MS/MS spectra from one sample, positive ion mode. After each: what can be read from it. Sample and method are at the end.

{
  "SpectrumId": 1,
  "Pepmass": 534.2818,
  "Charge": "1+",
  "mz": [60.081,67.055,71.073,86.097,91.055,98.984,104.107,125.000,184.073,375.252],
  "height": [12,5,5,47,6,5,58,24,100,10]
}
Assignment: Tentative formulas, best first: C25H45NO9P+ (95% of fragment height). The first would be C25H44NO9P as [M+H]+. Under C25H45NO9P+: fragment formulas: 375.252 C23H35O4+, 184.073 C5H15NO4P+, 125.000 C2H6O4P+, 104.107 C5H14NO+, 86.097 C5H12N+, 60.081 C3H10N+. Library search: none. Retention time: 2.6 min.

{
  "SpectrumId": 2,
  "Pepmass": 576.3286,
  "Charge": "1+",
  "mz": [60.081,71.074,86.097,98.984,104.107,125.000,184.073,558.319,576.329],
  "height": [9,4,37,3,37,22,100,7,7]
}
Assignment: Fragments: 184.073 C5H15NO4P+, 104.107 C5H14NO+. Likely formula C28H50NO9P ([M+H]+, ion C28H51NO9P+). Likely class: Glycerophospholipids. (p = 0.98). Retention time: 2.6 min.

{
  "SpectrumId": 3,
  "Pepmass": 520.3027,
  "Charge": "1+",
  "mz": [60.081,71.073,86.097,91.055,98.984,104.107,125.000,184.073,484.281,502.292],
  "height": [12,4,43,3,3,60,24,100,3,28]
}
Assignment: Peaks explained: 502.292 C25H45NO7P+, 184.073 C5H15NO4P+, 125.000 C2H6O4P+, 104.107 C5H14NO+, 86.097 C5H12N+, 60.081 C3H10N+. Tentatively the lipid LPC 17:3;O (C25H46NO8P, [M+H]+). (p = 0.64). Retention time: 2.6 min.

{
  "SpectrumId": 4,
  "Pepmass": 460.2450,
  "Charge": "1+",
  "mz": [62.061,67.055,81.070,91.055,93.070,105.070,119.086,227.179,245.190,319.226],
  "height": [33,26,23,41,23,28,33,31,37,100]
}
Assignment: Precursor loses C2H8NO4P to 319.226. Peaks explained: 319.226 C20H31O3+, 245.190 C17H25O+, 91.055 C7H7+, 62.061 C2H8NO+. Tentative composition C22H39NO7P+. Likely class: Glycerophospholipids. (p = 0.87). Retention time: 2.6 min.

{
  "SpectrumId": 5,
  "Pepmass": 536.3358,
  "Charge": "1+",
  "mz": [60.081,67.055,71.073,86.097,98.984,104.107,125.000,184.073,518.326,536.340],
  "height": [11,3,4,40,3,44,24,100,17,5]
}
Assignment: Fragments: 184.073 C5H15NO4P+, 125.000 C2H6O4P+, 104.107 C5H14NO+, 86.097 C5H12N+. Tentatively the lipid LPC 18:2;O (C26H50NO8P, [M+H]+). (p = 0.94). Retention time: 2.6 min.

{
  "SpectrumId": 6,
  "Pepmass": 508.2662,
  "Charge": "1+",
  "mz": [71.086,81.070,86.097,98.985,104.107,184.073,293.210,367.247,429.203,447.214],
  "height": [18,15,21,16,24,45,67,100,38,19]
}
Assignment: Precursor loses C2H8NO4P to 367.247. Small ions: 104.107 C5H14NO+, 86.097 C5H12N+, 81.070 C6H9+, 71.086 C5H11+. Tentative formulas, best first: C23H43NO9P+ (100% of fragment height). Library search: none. Retention time: 2.6 min.

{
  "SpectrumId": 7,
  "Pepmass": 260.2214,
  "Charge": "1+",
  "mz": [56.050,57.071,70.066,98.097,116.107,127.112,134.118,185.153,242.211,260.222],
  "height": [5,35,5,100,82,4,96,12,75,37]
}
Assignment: Precursor loses H2O to 242.211. Tentatively N,N-bis(2-hydroxypropyl)octanamide, CCCCCCCC(=O)N(CC(C)O)CC(C)O (C14H29NO3, [M+H]+). Likely class: Fatty Acyls. (p = 0.66). Retention time: 2.6 min.
Chance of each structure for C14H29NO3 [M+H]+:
66% N,N-bis(2-hydroxypropyl)octanamide, CCCCCCCC(=O)N(CC(C)O)CC(C)O
34% other

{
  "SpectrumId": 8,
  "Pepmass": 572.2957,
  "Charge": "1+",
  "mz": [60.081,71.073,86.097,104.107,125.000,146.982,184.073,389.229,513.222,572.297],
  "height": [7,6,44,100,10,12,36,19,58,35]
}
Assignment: Tentatively the lipid LPS 22:5 (C28H46NO9P, [M+H]+). This scan alone may not settle the call. (p = 0.59). Retention time: 2.6 min.

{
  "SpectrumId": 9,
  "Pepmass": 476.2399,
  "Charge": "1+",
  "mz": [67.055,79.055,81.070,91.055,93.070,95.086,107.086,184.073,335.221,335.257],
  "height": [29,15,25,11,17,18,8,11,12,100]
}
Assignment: Precursor loses C2H8NO4P to 335.221. Tentative formulas, best first: C22H39NO8P+ (100% of fragment height). The first would be C22H38NO8P as [M+H]+. Under C22H39NO8P+: main product ions: 335.257 C21H35O3+, 95.086 C7H11+, 81.070 C6H9+, 67.055 C5H7+. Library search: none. Retention time: 2.6 min.

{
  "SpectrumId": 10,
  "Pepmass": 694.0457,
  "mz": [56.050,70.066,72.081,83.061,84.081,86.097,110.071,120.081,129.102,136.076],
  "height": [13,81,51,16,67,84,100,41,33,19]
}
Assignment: Small ions: 120.081 C8H10N+, 110.071 C5H8N3+, 86.097 C5H12N+, 84.081 C5H10N+, 83.061 C4H7N2+, 72.081 C4H10N+, 70.066 C4H8N+, 56.050 C3H6N+. No formula scored well. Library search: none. Retention time: 2.7 min.

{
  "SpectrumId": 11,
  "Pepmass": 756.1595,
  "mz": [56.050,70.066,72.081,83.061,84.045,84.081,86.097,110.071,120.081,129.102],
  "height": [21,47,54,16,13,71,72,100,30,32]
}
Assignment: Small ions: 120.081 C8H10N+, 110.071 C5H8N3+, 86.097 C5H12N+, 84.081 C5H10N+, 83.061 C4H7N2+, 72.081 C4H10N+, 70.066 C4H8N+, 56.050 C3H6N+. No formula scored well. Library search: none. Retention time: 2.7 min.

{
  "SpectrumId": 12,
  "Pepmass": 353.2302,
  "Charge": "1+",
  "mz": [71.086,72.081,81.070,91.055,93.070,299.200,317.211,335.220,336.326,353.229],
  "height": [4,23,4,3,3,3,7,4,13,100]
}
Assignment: Precursor loses H2O to 335.220, 2 H2O to 317.211, 3 H2O to 299.200. Small ions: 93.070 C7H9+, 91.055 C7H7+, 81.070 C6H9+, 72.081 C4H10N+, 71.086 C5H11+. No formula scored well. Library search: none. Retention time: 2.7 min.

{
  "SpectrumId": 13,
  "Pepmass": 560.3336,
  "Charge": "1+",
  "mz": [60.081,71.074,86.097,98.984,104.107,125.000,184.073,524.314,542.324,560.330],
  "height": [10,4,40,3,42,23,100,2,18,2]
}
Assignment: Precursor loses H2O to 542.324. Peaks explained: 184.073 C5H15NO4P+, 104.107 C5H14NO+. Likely formula C28H50NO8P ([M+H]+, ion C28H51NO8P+). Likely class: Glycerophospholipids. (p = 0.99). Retention time: 2.7 min.

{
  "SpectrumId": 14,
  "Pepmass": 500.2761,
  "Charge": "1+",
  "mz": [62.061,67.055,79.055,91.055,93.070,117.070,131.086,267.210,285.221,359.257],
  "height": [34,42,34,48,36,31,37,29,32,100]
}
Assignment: Precursor loses C2H8NO4P to 359.257. Fragment formulas: 359.257 C23H35O3+, 91.055 C7H7+, 67.055 C5H7+. Probably LPE 20:5, C25H42NO7P, as [M+H]+. (p = 0.84). Retention time: 2.7 min.

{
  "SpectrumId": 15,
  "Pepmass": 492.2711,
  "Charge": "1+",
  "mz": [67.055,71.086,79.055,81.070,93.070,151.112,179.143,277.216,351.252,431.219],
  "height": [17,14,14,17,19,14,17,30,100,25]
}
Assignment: Precursor loses C2H8NO4P to 351.252. Fragment formulas: 431.219 C21H36O7P+, 351.252 C21H35O4+, 277.216 C18H29O2+, 93.070 C7H9+. Tentative composition C23H43NO8P+. Likely class: Glycerophospholipids. (p = 0.78). Retention time: 2.7 min.

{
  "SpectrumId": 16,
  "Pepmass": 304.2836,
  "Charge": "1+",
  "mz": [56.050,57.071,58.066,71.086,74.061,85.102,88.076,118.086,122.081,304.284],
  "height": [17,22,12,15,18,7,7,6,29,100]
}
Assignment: Main product ions: 122.081 C4H12NO3+, 74.061 C3H8NO+, 71.086 C5H11+, 58.066 C3H8N+, 57.071 C4H9+, 56.050 C3H6N+. Likely formula C17H37NO3 ([M+H]+, ion C17H38NO3+). Likely class: Organonitrogen compounds. (p = 0.83). Retention time: 2.7 min.
Chance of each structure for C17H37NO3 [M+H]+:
49% N,N-bis(2-hydroxyethyl)tridecan-1-amine oxide, CCCCCCCCCCCCC[N+]([O-])(CCO)CCO
51% other

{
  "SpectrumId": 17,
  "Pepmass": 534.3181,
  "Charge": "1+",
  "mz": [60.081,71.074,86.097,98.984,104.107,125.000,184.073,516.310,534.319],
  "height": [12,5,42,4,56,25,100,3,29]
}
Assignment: Assigned ions: 184.073 C5H15NO4P+, 125.000 C2H6O4P+, 104.107 C5H14NO+, 86.097 C5H12N+, 60.081 C3H10N+. Probably PC 18:2, C26H48NO8P, as [M+H]+. (p = 0.72). Retention time: 2.7 min.

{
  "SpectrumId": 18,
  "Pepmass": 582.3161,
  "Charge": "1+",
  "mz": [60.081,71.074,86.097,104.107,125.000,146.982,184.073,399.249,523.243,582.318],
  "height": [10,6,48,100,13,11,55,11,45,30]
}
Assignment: Tentative composition C30H49NO8P+. This ion alone may not settle the call. (p = 0.72). Retention time: 2.7 min.

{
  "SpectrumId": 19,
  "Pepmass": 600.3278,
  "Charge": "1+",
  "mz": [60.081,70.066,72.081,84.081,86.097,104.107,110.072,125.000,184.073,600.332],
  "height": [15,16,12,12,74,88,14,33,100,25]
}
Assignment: Main product ions: 184.073 C5H15NO4P+, 125.000 C2H6O4P+, 104.107 C5H14NO+, 86.097 C5H12N+, 70.066 C4H8N+, 60.081 C3H10N+. Likely formula C30H50NO9P ([M+H]+, ion C30H51NO9P+). Likely class: Glycerophospholipids. (p = 0.71). Retention time: 2.7 min.

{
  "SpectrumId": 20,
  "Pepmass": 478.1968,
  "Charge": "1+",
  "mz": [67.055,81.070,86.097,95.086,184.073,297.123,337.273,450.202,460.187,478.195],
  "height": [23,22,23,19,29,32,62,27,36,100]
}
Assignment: Precursor loses H2O to 460.187. Small ions: 95.086 C7H11+, 86.097 C5H12N+, 81.070 C6H9+, 67.055 C5H7+. No formula scored well. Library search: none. Retention time: 2.7 min.

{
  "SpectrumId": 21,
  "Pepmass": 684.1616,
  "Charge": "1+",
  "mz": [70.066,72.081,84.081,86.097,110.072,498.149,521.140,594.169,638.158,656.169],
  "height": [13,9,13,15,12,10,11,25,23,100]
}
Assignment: Precursor loses CO to 656.169, CH2O2 to 638.158. Small ions: 86.097 C5H12N+, 84.081 C5H10N+, 72.081 C4H10N+, 70.066 C4H8N+. No formula scored well. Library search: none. Retention time: 2.8 min.

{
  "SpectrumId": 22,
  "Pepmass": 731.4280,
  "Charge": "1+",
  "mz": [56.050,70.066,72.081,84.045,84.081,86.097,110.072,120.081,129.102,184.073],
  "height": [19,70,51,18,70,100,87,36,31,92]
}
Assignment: Small ions: 120.081 C8H10N+, 86.097 C5H12N+, 84.081 C5H10N+, 84.045 C4H6NO+, 72.081 C4H10N+, 70.066 C4H8N+, 56.050 C3H6N+. No formula scored well. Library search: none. Retention time: 2.8 min.

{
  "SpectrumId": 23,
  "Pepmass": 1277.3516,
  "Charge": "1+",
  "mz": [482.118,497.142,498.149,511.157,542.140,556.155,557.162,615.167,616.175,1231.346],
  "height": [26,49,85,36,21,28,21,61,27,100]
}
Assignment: No formula scored well. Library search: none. Retention time: 2.8 min.

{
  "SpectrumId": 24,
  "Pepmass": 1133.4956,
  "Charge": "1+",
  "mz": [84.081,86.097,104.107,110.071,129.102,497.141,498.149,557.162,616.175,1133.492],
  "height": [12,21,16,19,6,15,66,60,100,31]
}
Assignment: Small ions: 110.071 C5H8N3+, 104.107 C5H14NO+, 86.097 C5H12N+, 84.081 C5H10N+. No formula scored well. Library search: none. Retention time: 2.8 min.

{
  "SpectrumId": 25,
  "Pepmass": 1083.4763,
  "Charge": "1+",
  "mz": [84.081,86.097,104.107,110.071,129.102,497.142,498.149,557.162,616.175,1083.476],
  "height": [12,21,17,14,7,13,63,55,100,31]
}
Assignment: Small ions: 110.071 C5H8N3+, 104.107 C5H14NO+, 86.097 C5H12N+, 84.081 C5H10N+. No formula scored well. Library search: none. Retention time: 2.8 min.

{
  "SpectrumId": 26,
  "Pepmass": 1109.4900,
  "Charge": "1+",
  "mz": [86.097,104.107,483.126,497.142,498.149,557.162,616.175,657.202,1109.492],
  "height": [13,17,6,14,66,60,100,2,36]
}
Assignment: Small ions: 104.107 C5H14NO+, 86.097 C5H12N+. No formula scored well. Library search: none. Retention time: 2.8 min.

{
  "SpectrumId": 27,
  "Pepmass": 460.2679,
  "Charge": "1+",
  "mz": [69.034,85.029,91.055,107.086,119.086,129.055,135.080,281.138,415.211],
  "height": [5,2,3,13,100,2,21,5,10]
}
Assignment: Precursor loses C2H7N to 415.211. Tentative composition C26H38NO6+. This ion alone may not settle the call. (p = 0.51). Retention time: 2.8 min.

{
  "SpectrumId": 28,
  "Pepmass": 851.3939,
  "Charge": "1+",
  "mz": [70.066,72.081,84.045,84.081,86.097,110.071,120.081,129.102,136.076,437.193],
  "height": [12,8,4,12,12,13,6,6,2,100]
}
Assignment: Small ions: 120.081 C8H10N+, 110.071 C5H8N3+, 86.097 C5H12N+, 84.081 C5H10N+, 72.081 C4H10N+, 70.066 C4H8N+. No formula scored well. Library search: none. Retention time: 2.8 min.

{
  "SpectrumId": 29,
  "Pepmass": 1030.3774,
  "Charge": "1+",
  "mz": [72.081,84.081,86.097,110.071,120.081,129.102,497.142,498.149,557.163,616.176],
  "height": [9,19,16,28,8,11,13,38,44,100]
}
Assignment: Small ions: 120.081 C8H10N+, 110.071 C5H8N3+, 86.097 C5H12N+, 84.081 C5H10N+, 72.081 C4H10N+. No formula scored well. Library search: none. Retention time: 2.8 min.

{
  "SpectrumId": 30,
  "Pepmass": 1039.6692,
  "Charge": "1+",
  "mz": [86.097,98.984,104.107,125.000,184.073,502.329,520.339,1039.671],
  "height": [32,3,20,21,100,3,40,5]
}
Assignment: Fragment formulas: 184.073 C5H15NO4P+, 86.097 C5H12N+. Tentative composition C52H101N2O14P2+. (p = 0.80). Retention time: 2.8 min.

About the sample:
Organism: Golden Syrian hamster
Mass spectrometer: Q Exactive Plus
Health: infected with Leishmania donovani
Material: spleen
Method: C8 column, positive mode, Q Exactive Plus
Treatment: antibiotics
Dataset: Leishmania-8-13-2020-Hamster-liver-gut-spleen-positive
